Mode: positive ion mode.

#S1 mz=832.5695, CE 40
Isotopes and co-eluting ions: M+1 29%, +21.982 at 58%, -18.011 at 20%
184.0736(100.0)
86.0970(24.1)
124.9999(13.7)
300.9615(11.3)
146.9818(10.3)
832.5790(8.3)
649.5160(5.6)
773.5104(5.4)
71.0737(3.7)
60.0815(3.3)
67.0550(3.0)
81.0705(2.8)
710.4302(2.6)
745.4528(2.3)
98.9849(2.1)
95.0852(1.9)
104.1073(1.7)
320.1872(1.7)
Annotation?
C44H83NO11P+; most likely C44H82NO11P as [M+H]+. No structure assigned. Eluted at 684 s.
Ranked candidates for C44H82NO11P [M+H]+: p-isopgf2-pc, CCCCCCCCCCCCCCCC(=O)OCC(COP(=O)([O-])OCC[N+](C)(C)C)OC(=O)CCCC=CCC1C(O)CC(O)C1C=CC(O)CCCCC, p=0.10; CCCCCCCCCCCCCCCC(=O)OC(COC(=O)CCCCCCC1C(O)CC(=O)C1C=CC(O)CCCCC)COP(=O)([O-])OCC[N+](C)(C)C, p=0.03; not listed, p=0.87
Peak formulas, by exact mass: 832.5790 C44H83NO11P+ (precursor); 649.5160 C36H74O7P+; 184.0736 C5H15NO4P+; 124.9999 C2H6O4P+; 86.0970 C5H12N+

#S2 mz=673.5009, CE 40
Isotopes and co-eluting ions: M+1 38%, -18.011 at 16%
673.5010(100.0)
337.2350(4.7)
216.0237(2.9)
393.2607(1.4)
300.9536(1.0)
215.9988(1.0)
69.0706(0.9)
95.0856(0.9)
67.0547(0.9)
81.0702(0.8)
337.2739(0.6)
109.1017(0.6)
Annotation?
Best ion formula, uncertain: C39H70NaO7+. Eluted at 687 s.
Peak formulas, by exact mass: 673.5010 C39H70NaO7+ (precursor); 393.2607 C21H38NaO5+; 337.2739 C21H37O3+; 337.2350 C18H34NaO4+; 109.1017 C8H13+; 95.0856 C7H11+; 81.0702 C6H9+; 69.0706 C5H9+; 67.0547 C5H7+

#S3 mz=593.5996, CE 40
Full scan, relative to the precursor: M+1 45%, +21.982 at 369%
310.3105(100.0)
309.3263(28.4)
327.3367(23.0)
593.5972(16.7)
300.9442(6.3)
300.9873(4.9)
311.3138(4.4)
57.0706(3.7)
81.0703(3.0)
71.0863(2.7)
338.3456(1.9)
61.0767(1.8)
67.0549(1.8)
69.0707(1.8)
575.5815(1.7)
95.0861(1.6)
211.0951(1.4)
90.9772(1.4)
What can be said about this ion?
Likely CCCCCCCCCCCCCCCCCC(=O)NCCNC(=O)CCCCCCCCCCCCCCCCC or a close isomer (C38H76N2O2, [M+H]+). Eluted at 687 s.
Ranked candidates for C38H76N2O2 [M+H]+: CCCCCCCCCCCCCCCCCC(=O)NCCNC(=O)CCCCCCCCCCCCCCCCC, p=0.74; not listed, p=0.26
Peak formulas, by exact mass: 593.5972 C38H77N2O2+ (precursor); 327.3367 C20H43N2O+; 310.3105 C20H40NO+; 309.3263 C20H41N2+

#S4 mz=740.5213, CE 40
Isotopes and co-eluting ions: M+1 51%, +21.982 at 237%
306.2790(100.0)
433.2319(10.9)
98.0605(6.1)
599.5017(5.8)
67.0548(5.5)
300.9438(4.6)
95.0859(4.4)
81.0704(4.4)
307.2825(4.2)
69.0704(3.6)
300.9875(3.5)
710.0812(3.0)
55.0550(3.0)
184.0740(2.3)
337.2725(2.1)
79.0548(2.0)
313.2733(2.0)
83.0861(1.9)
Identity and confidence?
Tentatively LNAPE 18:2/N-18:2, CCCCCC=CCC=CCCCCCCCC(=O)NCCOP(=O)(O)OCC(O)COC(=O)CCCCCCCC=CCC=CCCCCC or a related isomer (C41H74NO8P, [M+H]+). Eluted at 684 s.
Ranked candidates for C41H74NO8P [M+H]+: LNAPE 18:2/N-18:2, CCCCCC=CCC=CCCCCCCCC(=O)NCCOP(=O)(O)OCC(O)COC(=O)CCCCCCCC=CCC=CCCCCC, p=0.60; not listed, p=0.40
Peak formulas, by exact mass: 306.2790 C20H36NO+; 98.0605 C5H8NO+; 95.0859 C7H11+; 81.0704 C6H9+; 67.0548 C5H7+

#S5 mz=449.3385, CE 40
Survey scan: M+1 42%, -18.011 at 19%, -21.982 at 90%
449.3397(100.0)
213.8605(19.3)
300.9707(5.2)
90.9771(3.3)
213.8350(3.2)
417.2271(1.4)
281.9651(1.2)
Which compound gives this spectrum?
Composition C29H46NaO2+; not identified further. Another ion of the same compound would help confirm this. Eluted at 686 s.

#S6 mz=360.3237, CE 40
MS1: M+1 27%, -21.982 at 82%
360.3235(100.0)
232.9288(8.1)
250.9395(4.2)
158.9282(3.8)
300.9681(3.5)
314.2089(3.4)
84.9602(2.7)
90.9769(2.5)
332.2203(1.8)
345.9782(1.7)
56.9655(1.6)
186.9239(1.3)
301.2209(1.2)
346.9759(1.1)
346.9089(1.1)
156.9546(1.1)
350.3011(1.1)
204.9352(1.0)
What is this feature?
Composition C22H43NNaO+; not identified further. Another ion of the same compound would help confirm this. Eluted at 688 s.

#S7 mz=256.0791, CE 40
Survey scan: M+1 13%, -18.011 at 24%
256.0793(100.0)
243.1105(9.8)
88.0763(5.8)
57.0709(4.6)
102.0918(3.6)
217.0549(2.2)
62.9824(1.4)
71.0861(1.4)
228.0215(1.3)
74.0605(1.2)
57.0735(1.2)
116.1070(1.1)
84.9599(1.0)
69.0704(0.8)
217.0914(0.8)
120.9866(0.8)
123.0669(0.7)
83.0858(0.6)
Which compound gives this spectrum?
Low-mass fragments fit 123.0669 C5H7N4+, 102.0918 C5H12NO+, 88.0763 C4H10NO+, 74.0605 C3H8NO+, 71.0861 C5H11+, 69.0704 C5H9+. Eluted at 684 s.

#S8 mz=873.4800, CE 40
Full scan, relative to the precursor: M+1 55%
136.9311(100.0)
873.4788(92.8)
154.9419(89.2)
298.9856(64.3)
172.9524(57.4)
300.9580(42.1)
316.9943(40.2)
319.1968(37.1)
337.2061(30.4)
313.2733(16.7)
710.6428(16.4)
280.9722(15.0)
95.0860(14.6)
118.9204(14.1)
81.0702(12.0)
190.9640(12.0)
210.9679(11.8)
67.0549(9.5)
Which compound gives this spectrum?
Low-mass fragments fit 95.0860 C7H11+, 81.0702 C6H9+, 67.0549 C5H7+. Eluted at 687 s.

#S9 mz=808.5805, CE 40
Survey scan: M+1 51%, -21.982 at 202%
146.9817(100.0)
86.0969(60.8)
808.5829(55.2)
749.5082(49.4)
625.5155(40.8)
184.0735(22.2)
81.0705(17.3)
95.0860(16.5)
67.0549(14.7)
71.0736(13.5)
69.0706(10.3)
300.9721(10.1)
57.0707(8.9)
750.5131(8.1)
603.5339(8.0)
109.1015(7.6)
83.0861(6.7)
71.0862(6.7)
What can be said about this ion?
Best ion formula, uncertain: C44H84NNaO8P+. Eluted at 684 s.
Peak formulas, by exact mass: 808.5829 C44H84NNaO8P+ (precursor); 749.5082 C41H75NaO8P+ loss of C3H9N; 146.9817 C2H5NaO4P+; 109.1015 C8H13+; 95.0860 C7H11+; 86.0969 C5H12N+; 83.0861 C6H11+; 81.0705 C6H9+; 71.0862 C5H11+; 69.0706 C5H9+; 67.0549 C5H7+; 57.0707 C4H9+

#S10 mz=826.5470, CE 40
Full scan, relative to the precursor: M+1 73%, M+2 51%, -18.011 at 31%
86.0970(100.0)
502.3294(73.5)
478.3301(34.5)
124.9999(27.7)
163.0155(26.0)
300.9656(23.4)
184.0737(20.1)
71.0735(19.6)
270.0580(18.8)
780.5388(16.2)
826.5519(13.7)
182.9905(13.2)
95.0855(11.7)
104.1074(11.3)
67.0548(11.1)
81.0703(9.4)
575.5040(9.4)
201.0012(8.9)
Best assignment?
Low-mass fragments fit 104.1074 C5H14NO+, 95.0855 C7H11+, 86.0970 C5H12N+, 81.0703 C6H9+, 67.0548 C5H7+. Eluted at 687 s.

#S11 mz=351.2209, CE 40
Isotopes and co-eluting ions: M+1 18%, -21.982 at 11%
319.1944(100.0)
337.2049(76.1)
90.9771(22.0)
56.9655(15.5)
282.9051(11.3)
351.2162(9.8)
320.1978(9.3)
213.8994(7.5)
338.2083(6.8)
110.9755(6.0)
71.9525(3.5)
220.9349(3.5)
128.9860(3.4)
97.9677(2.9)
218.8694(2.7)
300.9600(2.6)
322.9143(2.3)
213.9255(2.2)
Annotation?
Mass differences fit CH4O to 319.1944. Candidate ion formulas, none certain: C17H35O5S+ (44% of fragment height). Eluted at 687 s.

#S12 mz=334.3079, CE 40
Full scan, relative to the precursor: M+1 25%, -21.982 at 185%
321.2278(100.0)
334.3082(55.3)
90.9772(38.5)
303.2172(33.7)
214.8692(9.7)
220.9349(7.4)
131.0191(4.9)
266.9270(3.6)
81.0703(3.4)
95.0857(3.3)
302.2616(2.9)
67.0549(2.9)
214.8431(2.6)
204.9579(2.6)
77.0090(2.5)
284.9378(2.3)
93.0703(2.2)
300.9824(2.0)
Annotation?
Composition C20H41NNaO+; not identified further. Another ion of the same compound would help confirm this. Some main peaks are unassigned, so the spectrum may be mixed. Eluted at 688 s.

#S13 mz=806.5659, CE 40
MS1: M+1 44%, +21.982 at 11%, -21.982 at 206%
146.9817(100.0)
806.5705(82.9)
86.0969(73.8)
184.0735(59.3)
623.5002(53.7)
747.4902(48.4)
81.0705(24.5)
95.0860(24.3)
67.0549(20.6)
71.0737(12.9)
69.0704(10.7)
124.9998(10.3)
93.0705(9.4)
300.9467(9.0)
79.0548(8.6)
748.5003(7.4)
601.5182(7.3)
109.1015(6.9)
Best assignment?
C44H82NNaO8P+; most likely C44H82NO8P as [M+Na]+. No structure assigned. Eluted at 684 s.
Peak formulas, by exact mass: 806.5705 C44H82NNaO8P+ (precursor); 146.9817 C2H5NaO4P+; 109.1015 C8H13+; 95.0860 C7H11+; 93.0705 C7H9+; 86.0969 C5H12N+; 81.0705 C6H9+; 79.0548 C6H7+; 69.0704 C5H9+; 67.0549 C5H7+

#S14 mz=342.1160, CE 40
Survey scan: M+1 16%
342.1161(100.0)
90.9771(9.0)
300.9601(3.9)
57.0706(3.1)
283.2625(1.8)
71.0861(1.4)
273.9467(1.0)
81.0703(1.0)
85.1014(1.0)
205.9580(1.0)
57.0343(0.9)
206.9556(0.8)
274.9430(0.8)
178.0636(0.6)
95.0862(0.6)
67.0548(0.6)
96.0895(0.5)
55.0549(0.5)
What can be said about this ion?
Low-mass fragments fit 95.0862 C7H11+, 85.1014 C6H13+, 81.0703 C6H9+, 71.0861 C5H11+, 67.0548 C5H7+, 57.0706 C4H9+, 57.0343 C3H5O+, 55.0549 C4H7+. Eluted at 685 s.

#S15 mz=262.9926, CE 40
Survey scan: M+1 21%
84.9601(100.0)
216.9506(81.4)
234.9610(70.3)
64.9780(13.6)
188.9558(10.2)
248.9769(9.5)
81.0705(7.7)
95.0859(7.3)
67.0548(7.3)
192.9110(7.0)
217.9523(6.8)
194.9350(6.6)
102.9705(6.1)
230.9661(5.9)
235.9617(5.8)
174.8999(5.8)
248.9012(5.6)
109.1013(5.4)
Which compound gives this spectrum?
Reads as inorganic or metal-containing ion. Eluted at 687 s.

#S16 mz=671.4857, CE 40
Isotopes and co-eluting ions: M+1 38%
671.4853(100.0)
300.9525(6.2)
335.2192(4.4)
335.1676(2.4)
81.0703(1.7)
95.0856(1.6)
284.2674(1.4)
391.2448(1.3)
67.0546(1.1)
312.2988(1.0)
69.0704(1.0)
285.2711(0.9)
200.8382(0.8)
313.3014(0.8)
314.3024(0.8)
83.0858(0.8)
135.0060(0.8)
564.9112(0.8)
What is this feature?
Best ion formula, uncertain: C39H68NaO7+. A better scan would help confirm this. Eluted at 684 s.

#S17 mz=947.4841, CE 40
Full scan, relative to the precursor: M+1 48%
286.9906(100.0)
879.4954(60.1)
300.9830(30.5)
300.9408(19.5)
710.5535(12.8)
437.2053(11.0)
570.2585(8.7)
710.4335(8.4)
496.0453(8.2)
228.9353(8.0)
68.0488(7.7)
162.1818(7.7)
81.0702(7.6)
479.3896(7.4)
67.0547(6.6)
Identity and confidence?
Low-mass fragments fit 81.0702 C6H9+, 67.0547 C5H7+. Eluted at 686 s.

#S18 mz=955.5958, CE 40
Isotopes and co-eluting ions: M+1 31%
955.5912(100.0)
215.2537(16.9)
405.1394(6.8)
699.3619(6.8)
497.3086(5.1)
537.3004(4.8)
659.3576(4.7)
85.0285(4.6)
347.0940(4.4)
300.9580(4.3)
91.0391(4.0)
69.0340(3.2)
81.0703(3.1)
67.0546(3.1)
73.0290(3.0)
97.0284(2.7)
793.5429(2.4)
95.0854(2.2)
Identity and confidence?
Mass differences fit C6H10O5 to 793.5429. Low-mass fragments fit 95.0854 C7H11+, 91.0391 C3H7O3+, 85.0285 C4H5O2+, 81.0703 C6H9+, 73.0290 C3H5O2+, 69.0340 C4H5O+, 67.0546 C5H7+. Eluted at 687 s.

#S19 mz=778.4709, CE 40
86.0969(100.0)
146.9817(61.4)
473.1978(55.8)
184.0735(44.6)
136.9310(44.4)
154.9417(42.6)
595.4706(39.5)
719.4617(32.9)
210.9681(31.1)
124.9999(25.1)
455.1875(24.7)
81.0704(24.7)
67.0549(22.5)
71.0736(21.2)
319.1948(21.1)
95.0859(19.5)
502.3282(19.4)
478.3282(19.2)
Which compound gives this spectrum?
Low-mass fragments fit 95.0859 C7H11+, 86.0969 C5H12N+, 81.0704 C6H9+, 67.0549 C5H7+. The spectrum may be mixed. Eluted at 688 s.

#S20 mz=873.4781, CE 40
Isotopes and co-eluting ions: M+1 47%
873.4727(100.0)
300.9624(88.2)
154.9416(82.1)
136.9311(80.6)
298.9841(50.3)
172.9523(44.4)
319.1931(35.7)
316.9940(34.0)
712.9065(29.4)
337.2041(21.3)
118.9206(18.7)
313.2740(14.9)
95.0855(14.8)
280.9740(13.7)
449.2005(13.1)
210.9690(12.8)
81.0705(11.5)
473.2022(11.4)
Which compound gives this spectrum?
Low-mass fragments fit 95.0855 C7H11+, 81.0705 C6H9+. Eluted at 686 s.

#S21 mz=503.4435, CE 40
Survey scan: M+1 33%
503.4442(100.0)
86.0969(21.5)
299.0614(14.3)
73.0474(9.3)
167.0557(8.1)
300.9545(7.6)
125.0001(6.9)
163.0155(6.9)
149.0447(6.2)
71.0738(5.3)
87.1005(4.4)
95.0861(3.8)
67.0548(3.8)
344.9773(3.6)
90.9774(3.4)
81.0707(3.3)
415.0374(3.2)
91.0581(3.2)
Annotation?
Low-mass fragments fit 95.0861 C7H11+, 86.0969 C5H12N+, 81.0707 C6H9+, 67.0548 C5H7+. Eluted at 687 s.

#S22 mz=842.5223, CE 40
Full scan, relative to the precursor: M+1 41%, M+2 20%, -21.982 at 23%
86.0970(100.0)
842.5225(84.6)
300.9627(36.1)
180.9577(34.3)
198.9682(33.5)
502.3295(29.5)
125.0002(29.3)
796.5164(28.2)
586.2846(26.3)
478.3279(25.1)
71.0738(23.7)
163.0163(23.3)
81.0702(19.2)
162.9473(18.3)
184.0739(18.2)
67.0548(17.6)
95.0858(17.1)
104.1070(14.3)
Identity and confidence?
Mass differences fit CH2O2 to 796.5164. Low-mass fragments fit 104.1070 C5H14NO+, 95.0858 C7H11+, 86.0970 C5H12N+, 81.0702 C6H9+, 67.0548 C5H7+. Eluted at 684 s.

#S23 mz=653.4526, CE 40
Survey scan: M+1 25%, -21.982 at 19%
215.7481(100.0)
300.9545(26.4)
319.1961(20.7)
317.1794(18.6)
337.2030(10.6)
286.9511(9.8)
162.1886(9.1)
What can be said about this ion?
Best ion formula, uncertain: C39H66KO5+. Another ion of the same compound would help confirm this. Some main peaks are unassigned, so the spectrum may be mixed. Eluted at 689 s.

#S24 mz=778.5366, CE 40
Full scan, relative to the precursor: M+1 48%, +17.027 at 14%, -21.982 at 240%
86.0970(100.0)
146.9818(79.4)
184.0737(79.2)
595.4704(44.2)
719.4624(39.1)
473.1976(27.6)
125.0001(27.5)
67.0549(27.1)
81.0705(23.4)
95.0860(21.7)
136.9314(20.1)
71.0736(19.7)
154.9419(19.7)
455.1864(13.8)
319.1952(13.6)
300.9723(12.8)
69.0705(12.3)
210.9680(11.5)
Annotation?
C42H78NNaO8P+; most likely C42H78NO8P as [M+Na]+. No structure assigned. Class: Glycerophospholipids. Eluted at 684 s.
Peak formulas, by exact mass: 719.4624 C39H69NaO8P+ loss of C3H9N; 319.1952 C22H25NO+•; 146.9818 C2H5NaO4P+; 95.0860 C7H11+; 86.0970 C5H12N+; 81.0705 C6H9+; 69.0705 C5H9+; 67.0549 C5H7+

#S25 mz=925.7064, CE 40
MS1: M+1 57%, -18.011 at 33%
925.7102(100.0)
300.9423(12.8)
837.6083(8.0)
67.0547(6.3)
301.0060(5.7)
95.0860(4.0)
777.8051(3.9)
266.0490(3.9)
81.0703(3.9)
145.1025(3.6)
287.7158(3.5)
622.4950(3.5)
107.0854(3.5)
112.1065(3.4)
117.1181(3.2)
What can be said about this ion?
Low-mass fragments fit 107.0854 C8H11+, 95.0860 C7H11+, 81.0703 C6H9+, 67.0547 C5H7+. Eluted at 688 s.

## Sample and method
Sample origin: Triticum aestivum
Acquired on: Thermo Q Exactive HF-X Orbitrap
Method: positive polarity, C18
Extract: 80% methanol
Strain: Zhengmai 7698
Material: grain
Sample metadata: sample source: wheat grains; chromatography: Reversed phase; Thermo Hypersil GOLD C18 (100 x 2.1mm, 1.9um)
Data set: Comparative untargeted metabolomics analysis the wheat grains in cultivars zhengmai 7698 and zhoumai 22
